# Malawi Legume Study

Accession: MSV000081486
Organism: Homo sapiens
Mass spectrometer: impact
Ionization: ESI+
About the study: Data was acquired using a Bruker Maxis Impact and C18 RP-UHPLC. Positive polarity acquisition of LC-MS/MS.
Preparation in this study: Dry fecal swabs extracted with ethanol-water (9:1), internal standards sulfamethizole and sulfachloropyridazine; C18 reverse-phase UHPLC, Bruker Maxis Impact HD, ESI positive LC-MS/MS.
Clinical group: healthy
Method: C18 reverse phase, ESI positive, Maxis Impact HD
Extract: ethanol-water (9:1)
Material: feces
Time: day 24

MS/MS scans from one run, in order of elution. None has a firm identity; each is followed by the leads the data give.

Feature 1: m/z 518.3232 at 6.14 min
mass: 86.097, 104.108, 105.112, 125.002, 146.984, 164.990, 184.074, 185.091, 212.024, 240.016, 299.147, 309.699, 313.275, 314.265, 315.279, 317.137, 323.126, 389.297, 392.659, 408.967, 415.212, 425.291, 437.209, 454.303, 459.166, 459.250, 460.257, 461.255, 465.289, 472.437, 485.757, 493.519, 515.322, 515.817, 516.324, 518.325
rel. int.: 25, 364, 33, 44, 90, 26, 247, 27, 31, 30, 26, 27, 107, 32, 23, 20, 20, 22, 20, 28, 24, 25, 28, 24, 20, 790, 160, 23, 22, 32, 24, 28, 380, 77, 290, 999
ion: -, C5H14NO+, -, -, C4H4O4P+, -, -, -, -, -, -, -, C19H37O3+, -, -, -, -, -, -, -, -, -, -, -, -, C21H41NaO7P+ (loss of C3H9N), -, -, -, -, -, -, -, -, -, C24H50NNaO7P+ (precursor)
Tentatively the lipid LPC 16:0 (C24H50NO7P, [M+Na]+).

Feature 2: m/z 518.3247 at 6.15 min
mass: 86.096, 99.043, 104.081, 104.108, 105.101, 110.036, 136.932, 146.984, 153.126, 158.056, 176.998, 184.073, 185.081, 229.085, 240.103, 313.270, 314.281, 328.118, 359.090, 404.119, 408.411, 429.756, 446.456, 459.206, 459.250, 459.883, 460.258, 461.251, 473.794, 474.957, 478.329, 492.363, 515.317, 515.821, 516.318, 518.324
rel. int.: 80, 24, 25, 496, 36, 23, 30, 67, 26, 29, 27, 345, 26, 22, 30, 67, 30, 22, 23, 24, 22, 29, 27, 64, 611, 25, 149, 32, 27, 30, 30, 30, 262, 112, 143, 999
ion: C5H12N+, -, -, C5H14NO+, -, -, -, C4H4O4P+, C8H18NaO+, -, -, -, C9H13O4+, -, -, -, -, -, -, -, -, -, -, -, C21H41NaO7P+ (loss of C3H9N), -, -, -, -, -, -, -, -, -, -, C24H50NNaO7P+ (precursor)
Likely the lipid LPC 16:0 (C24H50NO7P, [M+Na]+). This scan alone may not settle the call.

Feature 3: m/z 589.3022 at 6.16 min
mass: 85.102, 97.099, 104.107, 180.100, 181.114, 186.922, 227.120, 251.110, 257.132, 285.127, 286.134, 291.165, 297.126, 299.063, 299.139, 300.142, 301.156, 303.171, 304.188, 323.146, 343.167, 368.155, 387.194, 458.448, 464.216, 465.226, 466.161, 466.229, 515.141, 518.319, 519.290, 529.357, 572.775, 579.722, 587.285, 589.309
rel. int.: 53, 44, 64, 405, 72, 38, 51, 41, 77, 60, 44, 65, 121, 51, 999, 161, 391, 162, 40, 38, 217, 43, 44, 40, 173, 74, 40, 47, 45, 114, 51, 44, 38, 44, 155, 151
ion: C6H13+, -, C5H14NO+, -, -, -, -, -, C20H17+, C21H17O+, C19H16N3+, C11H23N4O5+, -, -, C17H19N2O3+, -, C17H21N2O3+, C17H23N2O3+, -, -, -, -, -, -, C26H30N3O5+, C28H33O6+, -, -, -, -, -, -, -, -, -, C33H41N4O6+ (precursor)
Tentative composition C33H41N4O6+. Likely class: Tetrapyrroles and derivatives.
Structure candidates for C33H40N4O6 [M+H]+, most likely first: C=CC1=C(C)C(CC2=NC(=Cc3[nH]c(CC4NC(=O)C(C)=C4CC)c(C)c3CCC(=O)O)C(CCC(=O)O)=C2C)NC1=O 0.14; C=CC1=C(C)C(Cc2[nH]c(Cc3[nH]c(CC4=C(CC)C(C)C(=O)N4)c(C)c3CCC(=O)O)c(CCC(=O)O)c2C)=NC1=O 0.05; C=CC1=C(C)C(Cc2[nH]c(Cc3[nH]c(CC4=NC(=O)C(C)C4CC)c(C)c3CCC(=O)O)c(CCC(=O)O)c2C)=NC1=O 0.05; none of these 0.76

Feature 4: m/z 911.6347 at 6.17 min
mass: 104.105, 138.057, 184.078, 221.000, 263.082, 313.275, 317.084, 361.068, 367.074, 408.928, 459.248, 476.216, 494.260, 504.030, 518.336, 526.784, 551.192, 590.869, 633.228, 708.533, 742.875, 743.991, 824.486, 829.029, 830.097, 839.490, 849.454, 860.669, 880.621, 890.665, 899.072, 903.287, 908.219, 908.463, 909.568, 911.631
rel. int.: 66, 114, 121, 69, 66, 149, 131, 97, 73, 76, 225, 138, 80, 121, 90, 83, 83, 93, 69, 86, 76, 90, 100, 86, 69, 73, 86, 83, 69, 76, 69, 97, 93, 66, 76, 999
Tentative composition C45H92NaO16+. Another ion of the same compound would help confirm this.

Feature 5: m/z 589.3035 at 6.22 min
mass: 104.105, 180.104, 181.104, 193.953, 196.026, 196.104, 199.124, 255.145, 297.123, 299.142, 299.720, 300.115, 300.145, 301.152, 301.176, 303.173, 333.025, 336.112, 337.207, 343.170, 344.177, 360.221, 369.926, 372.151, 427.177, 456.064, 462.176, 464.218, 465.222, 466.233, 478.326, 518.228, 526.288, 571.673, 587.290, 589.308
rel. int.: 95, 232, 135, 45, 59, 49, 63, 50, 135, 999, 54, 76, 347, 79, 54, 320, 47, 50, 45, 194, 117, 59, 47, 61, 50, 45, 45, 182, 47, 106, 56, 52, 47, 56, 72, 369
ion: -, -, -, -, C8H6NO5+, -, C13H15N2+, C11H19N4O3+, C17H17N2O3+, -, -, -, -, C12H21N4O5+, C14H25N2O5+, -, -, -, C13H29N4O6+, C24H23O2+, C22H22N3O+, -, -, -, C25H23N4O3+, -, -, C26H30N3O5+, -, C26H32N3O5+, -, C29H32N3O6+ (loss of C4H9N), -, -, -, C33H41N4O6+ (precursor)
Tentative composition C33H41N4O6+.
Structure candidates for C33H40N4O6 [M+H]+, most likely first: C=CC1=C(C)C(CC2=NC(=Cc3[nH]c(CC4NC(=O)C(C)=C4CC)c(C)c3CCC(=O)O)C(CCC(=O)O)=C2C)NC1=O 0.05; C=CC1=C(C)C(Cc2[nH]c(Cc3[nH]c(CC4=C(CC)C(C)C(=O)N4)c(C)c3CCC(=O)O)c(CCC(=O)O)c2C)=NC1=O 0.05; C=CC1=C(C)C(Cc2[nH]c(Cc3[nH]c(CC4=NC(=O)C(C)C4CC)c(C)c3CCC(=O)O)c(CCC(=O)O)c2C)=NC1=O 0.04; none of these 0.86

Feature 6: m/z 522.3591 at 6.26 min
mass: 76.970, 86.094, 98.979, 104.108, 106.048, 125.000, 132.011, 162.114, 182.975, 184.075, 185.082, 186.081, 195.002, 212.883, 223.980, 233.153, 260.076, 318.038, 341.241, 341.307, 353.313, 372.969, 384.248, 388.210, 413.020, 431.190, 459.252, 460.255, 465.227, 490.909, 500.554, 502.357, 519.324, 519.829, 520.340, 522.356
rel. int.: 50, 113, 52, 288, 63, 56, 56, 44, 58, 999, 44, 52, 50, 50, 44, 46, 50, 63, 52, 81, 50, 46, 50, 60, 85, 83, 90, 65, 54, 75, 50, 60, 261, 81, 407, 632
ion: -, -, -, C5H14NO+, -, C2H6O4P+, -, -, -, C12H10NO+, C9H13O4+, -, -, -, -, C15H21O2+, -, -, -, C21H41O3+, -, -, -, -, -, -, -, -, -, -, -, -, -, -, -, C26H53NO7P+ (precursor)
Tentative composition C26H53NO7P+.

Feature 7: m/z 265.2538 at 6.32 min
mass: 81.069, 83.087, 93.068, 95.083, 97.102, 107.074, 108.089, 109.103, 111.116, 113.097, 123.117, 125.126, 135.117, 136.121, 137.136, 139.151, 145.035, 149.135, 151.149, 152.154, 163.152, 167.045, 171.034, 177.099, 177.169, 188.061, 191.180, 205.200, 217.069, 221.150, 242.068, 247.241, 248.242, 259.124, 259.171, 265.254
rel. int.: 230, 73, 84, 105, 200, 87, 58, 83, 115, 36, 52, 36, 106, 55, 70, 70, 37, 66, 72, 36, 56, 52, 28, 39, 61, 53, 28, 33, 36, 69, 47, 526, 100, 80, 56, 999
ion: C6H9+, C6H11+, -, -, C7H13+, -, -, -, C8H15+, C7H13O+, C9H15+, -, C10H15+, -, -, -, -, -, C11H19+, -, -, -, -, -, -, -, C14H23+ (loss of C4H10O), -, -, -, -, C18H31+ (loss of H2O), -, -, -, C18H33O+ (precursor)
Ion formula C18H33O+; adduct and structure open. This scan alone may not settle the call.

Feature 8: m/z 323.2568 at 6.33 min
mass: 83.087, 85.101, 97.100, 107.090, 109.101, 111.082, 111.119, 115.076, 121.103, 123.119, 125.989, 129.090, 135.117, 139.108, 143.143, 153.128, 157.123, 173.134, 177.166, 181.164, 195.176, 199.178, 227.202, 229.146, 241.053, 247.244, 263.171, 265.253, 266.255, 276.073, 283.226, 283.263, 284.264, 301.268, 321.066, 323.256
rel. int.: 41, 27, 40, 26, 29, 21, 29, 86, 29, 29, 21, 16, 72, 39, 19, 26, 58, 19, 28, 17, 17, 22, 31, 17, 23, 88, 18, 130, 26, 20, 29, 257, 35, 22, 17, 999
ion: C6H11+, C6H13+, C7H13+, -, C8H13+, C7H11O+, -, C6H11O2+, -, -, -, C7H13O2+, C10H15+, C7H16NaO+, C9H19O+, C10H17O+, C9H17O2+, -, -, -, C13H23O+, -, C14H27O2+ (loss of C4H9NaO), -, -, C18H31+ (loss of H5NaO3), -, C18H33O+ (loss of H3NaO2), -, -, -, C18H35O2+ (loss of HNaO), -, -, -, C18H36NaO3+ (precursor)
Tentative composition C18H36NaO3+.

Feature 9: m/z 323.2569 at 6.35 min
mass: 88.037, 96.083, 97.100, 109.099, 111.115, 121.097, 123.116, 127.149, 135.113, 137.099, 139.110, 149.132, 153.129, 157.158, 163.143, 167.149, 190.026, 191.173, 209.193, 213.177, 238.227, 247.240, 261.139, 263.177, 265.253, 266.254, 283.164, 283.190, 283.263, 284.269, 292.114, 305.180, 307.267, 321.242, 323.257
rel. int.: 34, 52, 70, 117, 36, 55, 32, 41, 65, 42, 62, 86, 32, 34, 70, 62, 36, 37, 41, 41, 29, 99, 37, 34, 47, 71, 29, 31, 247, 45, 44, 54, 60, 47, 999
Ion formula C20H35O3+; adduct and structure open. This scan alone may not settle the call.

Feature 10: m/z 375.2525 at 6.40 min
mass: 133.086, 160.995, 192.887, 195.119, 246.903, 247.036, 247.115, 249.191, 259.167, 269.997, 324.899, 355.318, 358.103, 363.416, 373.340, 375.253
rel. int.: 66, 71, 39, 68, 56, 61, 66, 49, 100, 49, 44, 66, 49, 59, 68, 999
Tentative composition C21H36NaO4+. Another ion of the same compound would help confirm this.

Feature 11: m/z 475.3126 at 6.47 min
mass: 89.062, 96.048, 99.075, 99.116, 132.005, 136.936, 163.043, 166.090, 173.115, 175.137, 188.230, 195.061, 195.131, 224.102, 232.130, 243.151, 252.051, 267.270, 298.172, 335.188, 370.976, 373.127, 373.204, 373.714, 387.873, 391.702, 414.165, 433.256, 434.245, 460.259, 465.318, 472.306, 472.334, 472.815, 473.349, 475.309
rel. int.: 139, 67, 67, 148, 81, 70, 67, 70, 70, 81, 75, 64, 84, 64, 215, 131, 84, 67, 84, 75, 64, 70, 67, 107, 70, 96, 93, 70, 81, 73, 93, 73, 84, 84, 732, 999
Fragments with one fitting formula: 99.116 C7H15+.

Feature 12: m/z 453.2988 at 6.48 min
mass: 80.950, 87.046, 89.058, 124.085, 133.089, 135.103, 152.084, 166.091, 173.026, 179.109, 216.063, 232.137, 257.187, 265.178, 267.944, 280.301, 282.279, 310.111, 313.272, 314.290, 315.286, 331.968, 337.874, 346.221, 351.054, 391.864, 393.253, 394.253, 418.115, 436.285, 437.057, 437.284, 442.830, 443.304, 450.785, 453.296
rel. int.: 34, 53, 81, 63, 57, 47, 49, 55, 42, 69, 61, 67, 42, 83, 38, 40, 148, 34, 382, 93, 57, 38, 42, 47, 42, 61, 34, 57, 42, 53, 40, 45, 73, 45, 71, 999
Tentative composition C27H42NaO4+. Another ion of the same compound would help confirm this.

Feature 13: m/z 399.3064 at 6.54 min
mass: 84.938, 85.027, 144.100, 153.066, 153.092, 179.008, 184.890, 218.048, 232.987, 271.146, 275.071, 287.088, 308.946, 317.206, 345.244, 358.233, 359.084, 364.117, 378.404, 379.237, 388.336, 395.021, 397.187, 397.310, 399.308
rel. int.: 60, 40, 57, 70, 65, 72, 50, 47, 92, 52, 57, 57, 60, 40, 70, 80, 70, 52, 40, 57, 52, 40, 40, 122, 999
Tentative composition C21H44NaO5+. Another ion of the same compound would help confirm this.

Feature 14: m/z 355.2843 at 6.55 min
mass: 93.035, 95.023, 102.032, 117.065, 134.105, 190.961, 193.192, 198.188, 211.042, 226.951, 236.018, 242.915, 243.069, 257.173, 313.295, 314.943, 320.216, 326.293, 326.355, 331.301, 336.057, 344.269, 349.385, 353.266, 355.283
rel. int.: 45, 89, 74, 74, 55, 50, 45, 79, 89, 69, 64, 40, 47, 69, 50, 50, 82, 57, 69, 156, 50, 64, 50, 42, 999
Tentative composition C21H39O4+. This scan alone may not settle the call.

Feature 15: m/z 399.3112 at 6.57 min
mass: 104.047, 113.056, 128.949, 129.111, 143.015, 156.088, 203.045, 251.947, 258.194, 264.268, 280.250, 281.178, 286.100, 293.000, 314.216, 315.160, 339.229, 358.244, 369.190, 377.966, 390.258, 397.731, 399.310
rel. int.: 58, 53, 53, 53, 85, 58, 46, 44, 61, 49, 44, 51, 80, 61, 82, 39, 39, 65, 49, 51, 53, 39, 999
Tentative composition C21H44NaO5+. Another ion of the same compound would help confirm this.
